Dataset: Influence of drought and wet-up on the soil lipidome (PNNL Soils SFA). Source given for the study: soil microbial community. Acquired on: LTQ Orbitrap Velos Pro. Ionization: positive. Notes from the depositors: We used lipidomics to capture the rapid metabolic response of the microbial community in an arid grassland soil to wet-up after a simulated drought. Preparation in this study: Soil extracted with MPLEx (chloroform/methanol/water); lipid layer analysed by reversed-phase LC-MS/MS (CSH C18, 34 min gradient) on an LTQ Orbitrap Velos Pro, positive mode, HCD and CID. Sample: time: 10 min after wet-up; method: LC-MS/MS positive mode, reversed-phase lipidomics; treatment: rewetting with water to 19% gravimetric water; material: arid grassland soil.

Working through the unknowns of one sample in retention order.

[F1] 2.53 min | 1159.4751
Very strong [above 60% of base peak]	1159.472 [C52H80NaO27+ precursor]
Medium [5-25%]	625.245,711.282,539.208,797.318,453.172 [C20H30NaO10+],883.355,729.292,969.391,1055.428,815.328,367.135 [C16H24NaO8+],643.256,901.365
Annotation: Ion C52H80NaO27+, likely [M+Na]+ of C52H80O27; structure open.
Candidates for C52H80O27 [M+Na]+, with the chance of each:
- CC(O)CC(=O)OC(C)CC(=O)OC(C)CC(=O)OC(C)CC(=O)OC(C)CC(=O)OC(C)CC(=O)OC(C)CC(=O)OC(C)CC(=O)OC(C)CC(=O)OC(C)CC(=O)OC(C)CC(=O)OC(C)CC(=O)OC(C)CC(=O)O (in silico): 0.18
- none of these: 0.82

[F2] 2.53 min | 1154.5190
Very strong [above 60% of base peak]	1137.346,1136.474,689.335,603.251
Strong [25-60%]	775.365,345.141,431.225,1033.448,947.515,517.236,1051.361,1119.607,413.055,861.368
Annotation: Best ion formula, uncertain: C52H84NO27+. Another ion of the same compound would help confirm this.

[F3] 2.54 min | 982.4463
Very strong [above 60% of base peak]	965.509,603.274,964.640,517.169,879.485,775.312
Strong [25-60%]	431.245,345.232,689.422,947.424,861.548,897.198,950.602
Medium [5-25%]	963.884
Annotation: Best ion formula, uncertain: C44H72NO23+. A better scan would help confirm this.

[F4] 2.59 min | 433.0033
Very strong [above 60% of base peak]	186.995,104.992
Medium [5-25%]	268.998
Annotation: Likely salt cluster ion: C10H15O10Na6+.

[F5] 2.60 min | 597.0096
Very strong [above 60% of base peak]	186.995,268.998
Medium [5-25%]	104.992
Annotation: Likely salt cluster ion: C14H21O14Na8+.

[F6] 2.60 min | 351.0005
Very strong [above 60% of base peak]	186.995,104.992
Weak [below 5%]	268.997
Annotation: Likely salt cluster ion: C8H12O8Na5+.

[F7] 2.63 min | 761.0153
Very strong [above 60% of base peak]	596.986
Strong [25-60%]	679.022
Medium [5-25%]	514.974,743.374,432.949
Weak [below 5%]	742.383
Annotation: Likely salt cluster ion: C18H27O18Na10+. A better scan would help confirm this.

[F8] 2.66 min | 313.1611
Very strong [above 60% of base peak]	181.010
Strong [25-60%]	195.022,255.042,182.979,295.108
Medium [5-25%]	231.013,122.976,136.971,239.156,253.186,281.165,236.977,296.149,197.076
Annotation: Best ion formula, uncertain: C14H26NaO6+. A better scan would help confirm this. Much of the strong signal is not assigned to this ion.

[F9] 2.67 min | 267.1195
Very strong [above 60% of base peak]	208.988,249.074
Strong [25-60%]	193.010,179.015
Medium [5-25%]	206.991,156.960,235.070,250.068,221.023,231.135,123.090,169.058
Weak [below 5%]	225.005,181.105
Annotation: Best ion formula, uncertain: C12H20NaO5+. A better scan would help confirm this. Much of the strong signal is not assigned to this ion.

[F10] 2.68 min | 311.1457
Very strong [above 60% of base peak]	311.145 [C14H24NaO6+ precursor]
Medium [5-25%]	181.083 [C8H14NaO3+],237.109 [C11H18NaO4+],123.041 [C5H8NaO2+],179.068 [C8H12NaO3+],193.083 [C9H14NaO3+]
Weak [below 5%]	253.104 [C11H18NaO5+],293.136 [C14H22NaO5+],223.094 [C10H16NaO4+],169.047 [C6H10NaO4+],251.125 [C12H20NaO4+],209.078 [C9H14NaO4+],138.065,183.062 [C7H12NaO4+]
Annotation: Ion C14H24NaO6+, likely [M+Na]+ of C14H24O6; structure open. A better scan would help confirm this.

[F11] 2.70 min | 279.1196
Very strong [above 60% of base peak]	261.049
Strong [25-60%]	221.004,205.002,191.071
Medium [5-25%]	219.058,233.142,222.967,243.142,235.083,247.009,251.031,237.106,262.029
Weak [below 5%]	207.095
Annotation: Best ion formula, uncertain: C13H20NaO5+. A better scan would help confirm this. Much of the strong signal is not assigned to this ion.

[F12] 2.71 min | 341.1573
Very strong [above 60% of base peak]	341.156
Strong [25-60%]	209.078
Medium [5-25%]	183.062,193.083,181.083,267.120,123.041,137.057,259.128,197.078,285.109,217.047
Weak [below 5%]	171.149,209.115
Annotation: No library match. Formula: undetermined. By mass alone: 171.149 C9H19N2O+.

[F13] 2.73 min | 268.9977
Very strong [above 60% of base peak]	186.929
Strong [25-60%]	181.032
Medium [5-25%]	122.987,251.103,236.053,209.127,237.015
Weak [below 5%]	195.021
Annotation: Likely salt cluster ion: C6H9O6Na4+. A better scan would help confirm this.

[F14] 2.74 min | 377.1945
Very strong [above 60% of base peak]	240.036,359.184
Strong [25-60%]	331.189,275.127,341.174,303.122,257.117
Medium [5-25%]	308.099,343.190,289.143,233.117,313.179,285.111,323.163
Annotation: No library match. Formula: undetermined. Mass differences fit H2O to 359.184, 2 H2O to 341.174, CH2O2 to 331.189, CH2O2 + H2O to 313.179.

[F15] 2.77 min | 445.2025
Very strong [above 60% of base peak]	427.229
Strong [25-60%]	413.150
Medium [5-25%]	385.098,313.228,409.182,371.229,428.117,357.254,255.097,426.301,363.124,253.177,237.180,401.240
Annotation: Ion formula C19H34NaO10+; adduct and structure open. A better scan would help confirm this. Much of the strong signal is not assigned to this ion.
